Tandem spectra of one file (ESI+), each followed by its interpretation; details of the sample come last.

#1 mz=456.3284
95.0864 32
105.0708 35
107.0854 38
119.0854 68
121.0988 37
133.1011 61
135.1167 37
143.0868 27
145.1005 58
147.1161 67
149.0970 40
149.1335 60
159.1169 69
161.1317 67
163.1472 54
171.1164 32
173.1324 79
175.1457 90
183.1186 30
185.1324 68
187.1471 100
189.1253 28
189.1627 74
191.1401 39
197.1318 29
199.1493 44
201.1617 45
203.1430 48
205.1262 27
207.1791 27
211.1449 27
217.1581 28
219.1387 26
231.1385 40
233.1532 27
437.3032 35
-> Tentative composition C25H46NO6+. A better scan would help confirm this. Eluted at 2.9 min.
Fragment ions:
- 95.0864 C7H11+
- 107.0854 C8H11+
- 119.0854 C9H11+
- 133.1011 C10H13+
- 135.1167 C10H15+
- 145.1005 C11H13+
- 147.1161 C11H15+
- 159.1169 C12H15+
- 161.1317 C12H17+
- 163.1472 C12H19+
- 171.1164 C13H15+
- 173.1324 C13H17+
- 185.1324 C14H17+
- 187.1471 C14H19+
- 189.1627 C14H21+
- 197.1318 C15H17+
- 203.1430 C14H19O+
- 217.1581 C15H21O+
- 219.1387 C14H19O2+
- 231.1385 C15H19O2+
- 233.1532 C15H21O2+

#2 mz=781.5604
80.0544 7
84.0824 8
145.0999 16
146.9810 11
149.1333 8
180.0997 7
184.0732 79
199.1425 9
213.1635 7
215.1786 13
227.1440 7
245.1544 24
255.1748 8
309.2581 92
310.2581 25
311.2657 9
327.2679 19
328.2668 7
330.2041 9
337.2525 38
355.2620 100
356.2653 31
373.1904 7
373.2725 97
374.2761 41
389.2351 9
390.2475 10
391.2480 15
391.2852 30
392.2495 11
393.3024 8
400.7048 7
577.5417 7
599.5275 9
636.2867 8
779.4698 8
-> Small ions: 149.1333 C11H17+. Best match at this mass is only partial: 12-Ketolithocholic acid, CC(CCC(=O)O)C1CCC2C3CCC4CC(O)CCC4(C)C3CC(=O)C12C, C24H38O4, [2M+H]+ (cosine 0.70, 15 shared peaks). Eluted at 3.0 min.

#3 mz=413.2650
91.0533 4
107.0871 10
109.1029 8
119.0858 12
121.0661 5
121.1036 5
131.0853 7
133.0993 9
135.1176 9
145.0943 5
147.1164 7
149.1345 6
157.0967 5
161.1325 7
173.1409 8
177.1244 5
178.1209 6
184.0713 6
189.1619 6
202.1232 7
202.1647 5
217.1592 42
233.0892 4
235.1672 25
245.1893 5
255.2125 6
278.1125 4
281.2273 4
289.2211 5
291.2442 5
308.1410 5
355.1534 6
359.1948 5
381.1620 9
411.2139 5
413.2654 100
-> Tentative composition C24H38NaO4+. Eluted at 3.0 min.
Fragment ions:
- 91.0533 C7H7+
- 119.0858 C9H11+
- 131.0853 C10H11+
- 135.1176 C10H15+
- 147.1164 C11H15+
- 161.1325 C12H17+
- 177.1244 C10H18NaO+
- 217.1592 C15H21O+
- 235.1672 C13H24NaO2+
- 245.1893 C17H25O+
- 281.2273 C21H29+
- 413.2654 precursor
Candidates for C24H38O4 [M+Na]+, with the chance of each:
- Apocholic acid, CC(CCC(=O)O)C1CCC2=C3CCC4CC(O)CCC4(C)C3CC(O)C21C: 0.34
- other: 0.66

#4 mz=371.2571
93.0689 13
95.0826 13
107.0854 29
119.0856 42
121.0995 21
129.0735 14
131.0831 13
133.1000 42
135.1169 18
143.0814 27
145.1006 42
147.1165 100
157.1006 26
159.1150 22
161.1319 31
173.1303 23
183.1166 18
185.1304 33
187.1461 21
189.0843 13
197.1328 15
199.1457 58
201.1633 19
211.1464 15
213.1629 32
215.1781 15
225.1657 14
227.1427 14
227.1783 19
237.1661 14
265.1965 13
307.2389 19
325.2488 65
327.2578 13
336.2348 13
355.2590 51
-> Ion formula C24H35O3+; adduct and structure open. Possibly formed in the source. Eluted at 3.0 min.

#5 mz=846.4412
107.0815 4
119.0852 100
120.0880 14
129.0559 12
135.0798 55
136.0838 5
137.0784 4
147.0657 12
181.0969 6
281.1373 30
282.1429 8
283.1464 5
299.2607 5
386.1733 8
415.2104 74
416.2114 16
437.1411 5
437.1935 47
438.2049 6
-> Tentative composition C48H64NO12+. Another ion of the same compound would help confirm this. Eluted at 3.1 min.
Fragment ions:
- 119.0852 C9H11+
- 135.0798 C9H11O+
- 147.0657 C6H11O4+
- 281.1373 C15H21O5+
- 283.1464 C22H19+
- 386.1733 C25H24NO3+
- 415.2104 C24H31O6+
- 437.1935 C26H29O6+
- 438.2049 C29H28NO3+

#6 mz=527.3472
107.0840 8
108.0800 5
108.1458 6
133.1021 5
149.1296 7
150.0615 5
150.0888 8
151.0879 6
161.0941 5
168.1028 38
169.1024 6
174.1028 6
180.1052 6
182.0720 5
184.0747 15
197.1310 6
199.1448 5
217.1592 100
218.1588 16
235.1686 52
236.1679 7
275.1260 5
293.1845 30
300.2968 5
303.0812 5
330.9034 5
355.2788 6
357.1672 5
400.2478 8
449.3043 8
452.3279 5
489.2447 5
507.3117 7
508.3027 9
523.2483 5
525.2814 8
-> Tentative composition C31H47N2O5+. Eluted at 3.1 min.
Fragment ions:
- 108.0800 C7H10N+
- 168.1028 C9H14NO2+
- 184.0747 C12H10NO+
- 197.1310 C15H17+
- 199.1448 C10H19N2O2+
- 217.1592 C15H21O+
- 235.1686 C15H23O2+
- 275.1260 C16H19O4+
- 293.1845 C16H25N2O3+
- 357.1672 C21H25O5+
- 400.2478 C24H34NO4+
- 449.3043 C30H41O3+ loss of CH6N2O2

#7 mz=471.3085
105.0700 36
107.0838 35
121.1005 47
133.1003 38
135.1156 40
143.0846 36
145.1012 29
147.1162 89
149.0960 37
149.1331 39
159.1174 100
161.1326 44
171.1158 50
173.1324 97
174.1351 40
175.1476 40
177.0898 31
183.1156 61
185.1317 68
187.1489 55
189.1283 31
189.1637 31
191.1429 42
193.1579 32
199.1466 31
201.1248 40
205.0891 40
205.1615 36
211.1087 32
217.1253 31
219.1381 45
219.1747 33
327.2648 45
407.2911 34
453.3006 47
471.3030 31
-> Tentative composition C29H43O5+. A better scan would help confirm this. Eluted at 3.1 min.
Fragment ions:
- 105.0700 C8H9+
- 121.1005 C9H13+
- 133.1003 C10H13+
- 135.1156 C10H15+
- 143.0846 C11H11+
- 145.1012 C11H13+
- 147.1162 C11H15+
- 149.0960 C10H13O+
- 149.1331 C11H17+
- 159.1174 C12H15+
- 161.1326 C12H17+
- 171.1158 C13H15+
- 173.1324 C13H17+
- 175.1476 C13H19+
- 177.0898 C11H13O2+
- 183.1156 C14H15+
- 185.1317 C14H17+
- 187.1489 C14H19+
- 189.1283 C13H17O+
- 189.1637 C14H21+
- 191.1429 C13H19O+
- 193.1579 C13H21O+
- 199.1466 C15H19+
- 219.1381 C14H19O2+
- 219.1747 C15H23O+
- 453.3006 C29H41O4+ loss of H2O

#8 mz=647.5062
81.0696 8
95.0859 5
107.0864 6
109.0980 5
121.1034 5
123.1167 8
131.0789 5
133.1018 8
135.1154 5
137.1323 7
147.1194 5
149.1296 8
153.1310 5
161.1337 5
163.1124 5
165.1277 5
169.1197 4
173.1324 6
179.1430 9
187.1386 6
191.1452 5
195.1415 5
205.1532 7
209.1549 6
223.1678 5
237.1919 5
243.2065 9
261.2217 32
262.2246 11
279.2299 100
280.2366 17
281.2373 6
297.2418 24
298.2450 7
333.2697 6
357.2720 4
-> Tentative composition C36H71O9+. Eluted at 3.2 min.
Fragment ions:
- 81.0696 C6H9+
- 95.0859 C7H11+
- 107.0864 C8H11+
- 123.1167 C9H15+
- 133.1018 C10H13+
- 137.1323 C10H17+
- 163.1124 C11H15O+
- 165.1277 C11H17O+
- 173.1324 C13H17+
- 179.1430 C12H19O+
- 223.1678 C14H23O2+
- 261.2217 C18H29O+
- 279.2299 C18H31O2+
- 297.2418 C18H33O3+

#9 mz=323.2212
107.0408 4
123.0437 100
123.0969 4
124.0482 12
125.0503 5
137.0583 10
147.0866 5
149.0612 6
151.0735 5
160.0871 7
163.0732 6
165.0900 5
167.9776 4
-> Ion C19H31O4+, likely [M+H]+ of C19H30O4; structure open. Eluted at 3.2 min.
Fragment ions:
- 123.0437 C7H7O2+
- 165.0900 C10H13O2+

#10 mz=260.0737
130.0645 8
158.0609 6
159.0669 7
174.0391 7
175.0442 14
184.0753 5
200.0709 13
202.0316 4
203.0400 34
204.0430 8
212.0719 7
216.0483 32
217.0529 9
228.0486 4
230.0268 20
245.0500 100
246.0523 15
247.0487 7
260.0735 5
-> Ion C14H14NO2S+, likely [M+H]+ of C14H13NO2S; structure open. Eluted at 3.3 min.
Fragment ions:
- 130.0645 C9H8N+
- 158.0609 C10H8NO+
- 175.0442 C10H9NS+•
- 184.0753 C12H10NO+ loss of C2H4OS
- 200.0709 C12H10NO2+ loss of C2H4S
- 202.0316 C11H8NOS+ loss of C3H6O
- 203.0400 C11H9NOS+•
- 216.0483 C12H10NOS+ loss of C2H4O
- 228.0486 C13H10NOS+ loss of CH4O
- 230.0268 C12H8NO2S+ loss of C2H6
- 245.0500 C13H11NO2S+•
- 260.0735 precursor

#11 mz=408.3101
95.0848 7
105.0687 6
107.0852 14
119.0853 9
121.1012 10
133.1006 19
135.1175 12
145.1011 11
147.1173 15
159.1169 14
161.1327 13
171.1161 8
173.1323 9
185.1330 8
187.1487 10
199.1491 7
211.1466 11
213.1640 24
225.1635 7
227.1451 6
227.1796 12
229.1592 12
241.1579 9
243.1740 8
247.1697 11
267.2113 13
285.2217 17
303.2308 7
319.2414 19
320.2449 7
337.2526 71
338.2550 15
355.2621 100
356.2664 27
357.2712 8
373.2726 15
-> Tentatively 7alpha-hydroxy-3-oxo-5beta-cholan-24-oate, CC(CCC(=O)O)C1CCC2C3C(O)CC4CC(=O)CCC4(C)C3CCC12C or a related isomer (C24H38O4, [M+NH4]+). Likely class: Steroids and steroid derivatives. Eluted at 3.3 min.
Fragment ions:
- 95.0848 C7H11+
- 105.0687 C8H9+
- 107.0852 C8H11+
- 119.0853 C9H11+
- 121.1012 C9H13+
- 133.1006 C10H13+
- 135.1175 C10H15+
- 145.1011 C11H13+
- 147.1173 C11H15+
- 159.1169 C12H15+
- 161.1327 C12H17+
- 171.1161 C13H15+
- 173.1323 C13H17+
- 185.1330 C14H17+
- 187.1487 C14H19+
- 199.1491 C15H19+
- 211.1466 C16H19+
- 213.1640 C16H21+
- 247.1697 C16H23O2+
- 303.2308 C20H31O2+
- 319.2414 C24H31+ loss of H11NO4
- 337.2526 C24H33O+ loss of H9NO3
- 355.2621 C24H35O2+ loss of 2 H2O + NH3
- 373.2726 C24H37O3+ loss of H2O + NH3
Candidates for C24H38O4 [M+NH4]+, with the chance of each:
- 7alpha-hydroxy-3-oxo-5beta-cholan-24-oate, CC(CCC(=O)O)C1CCC2C3C(O)CC4CC(=O)CCC4(C)C3CCC12C: 0.40
- 12alpha-hydroxy-3-oxo-5beta-cholan-24-oate, CC(CCC(=O)O)C1CCC2C3CCC4CC(=O)CCC4(C)C3CC(O)C12C: 0.24
- 3beta-Hydroxy-11-oxo-5beta-cholan-24-oic Acid, CC(CCC(=O)O)C1CCC2C3CCC4CC(O)CCC4(C)C3C(=O)CC12C: 0.06
- CC(CCC(=O)O)C1CCC2C3CC(=O)C4CC(O)CCC4(C)C3CCC12C: 0.05
- other: 0.25

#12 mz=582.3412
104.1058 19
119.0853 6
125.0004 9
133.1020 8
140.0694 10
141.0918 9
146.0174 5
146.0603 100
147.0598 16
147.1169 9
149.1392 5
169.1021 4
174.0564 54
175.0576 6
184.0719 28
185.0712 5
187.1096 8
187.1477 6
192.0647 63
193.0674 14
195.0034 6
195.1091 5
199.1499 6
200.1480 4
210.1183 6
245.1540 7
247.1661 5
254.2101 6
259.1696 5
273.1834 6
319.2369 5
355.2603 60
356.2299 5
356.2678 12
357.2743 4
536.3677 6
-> Ion C34H48NO7+, likely [M+H]+ of C34H47NO7; structure open. Eluted at 3.3 min.
Fragment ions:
- 119.0853 C9H11+
- 133.1020 C10H13+
- 140.0694 C7H10NO2+
- 141.0918 C8H13O2+
- 146.0603 C9H8NO+
- 147.1169 C11H15+
- 184.0719 C9H12O4+•
- 187.1477 C14H19+
- 192.0647 C10H10NO3+
- 245.1540 C16H21O2+
- 254.2101 C15H28NO2+
- 259.1696 C17H23O2+
- 273.1834 C18H25O2+
Candidates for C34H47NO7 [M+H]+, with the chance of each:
- CC(CCC(=O)O)C1CCC2C3C(O)CC4CC(OC(=O)CC5C(=O)Nc6ccccc65)CCC4(C)C3CC(O)C12C (in silico): 0.19
- other: 0.81

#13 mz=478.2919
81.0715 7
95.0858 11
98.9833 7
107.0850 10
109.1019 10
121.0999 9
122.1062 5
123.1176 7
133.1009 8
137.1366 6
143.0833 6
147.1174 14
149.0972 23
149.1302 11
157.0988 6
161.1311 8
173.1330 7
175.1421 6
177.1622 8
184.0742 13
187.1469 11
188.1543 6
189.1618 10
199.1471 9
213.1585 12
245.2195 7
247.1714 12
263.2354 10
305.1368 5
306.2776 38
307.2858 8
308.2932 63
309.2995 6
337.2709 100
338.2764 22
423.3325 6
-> Ion formula C23H45NO7P+; adduct and structure open. Eluted at 3.4 min.
Fragment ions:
- 95.0858 C7H11+
- 98.9833 H4O4P+
- 107.0850 C8H11+
- 109.1019 C8H13+
- 123.1176 C9H15+
- 133.1009 C10H13+
- 147.1174 C11H15+
- 173.1330 C13H17+
- 184.0742 C5H15NO4P+
- 187.1469 C14H19+
- 199.1471 C15H19+
- 263.2354 C18H31O+
- 306.2776 C20H36NO+
- 308.2932 C20H38NO+

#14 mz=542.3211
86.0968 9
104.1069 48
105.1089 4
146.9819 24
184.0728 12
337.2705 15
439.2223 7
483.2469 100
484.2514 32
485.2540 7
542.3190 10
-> Ion C26H50NNaO7P+, likely [M+Na]+ of C26H50NO7P; structure open. Eluted at 3.4 min.
Fragment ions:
- 86.0968 C5H12N+
- 104.1069 C5H14NO+
- 146.9819 C2H5NaO4P+
- 337.2705 C19H38NaO3+
- 439.2223 C21H37NaO6P+
- 483.2469 C23H41NaO7P+ loss of C3H9N
- 542.3190 precursor

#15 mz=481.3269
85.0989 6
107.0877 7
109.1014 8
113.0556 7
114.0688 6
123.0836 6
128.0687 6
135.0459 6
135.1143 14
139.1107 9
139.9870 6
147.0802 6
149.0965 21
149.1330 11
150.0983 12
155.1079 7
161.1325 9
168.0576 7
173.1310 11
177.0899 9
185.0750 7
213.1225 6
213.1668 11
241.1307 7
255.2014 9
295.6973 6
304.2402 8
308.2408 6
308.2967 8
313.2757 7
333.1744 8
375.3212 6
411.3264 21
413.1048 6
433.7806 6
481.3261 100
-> Tentative composition C29H46NaO4+. Another ion of the same compound would help confirm this. Eluted at 3.4 min.

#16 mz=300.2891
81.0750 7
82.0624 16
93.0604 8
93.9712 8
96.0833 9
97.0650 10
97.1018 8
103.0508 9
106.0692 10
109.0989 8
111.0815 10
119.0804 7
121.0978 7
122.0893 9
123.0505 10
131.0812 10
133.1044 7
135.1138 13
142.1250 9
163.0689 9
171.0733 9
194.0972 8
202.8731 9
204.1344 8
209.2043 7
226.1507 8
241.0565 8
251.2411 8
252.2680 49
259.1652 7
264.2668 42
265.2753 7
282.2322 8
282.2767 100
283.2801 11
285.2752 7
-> Ion formula C18H38NO2+; adduct and structure open. Eluted at 3.5 min.

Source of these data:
Organism or sample type: Mus musculus
Mass spectrometer: impact
Material: feces
Genotype: ApoE knockout
Dataset: ApoE-Knockout Mice Hypoxia Antibiotics
MassIVE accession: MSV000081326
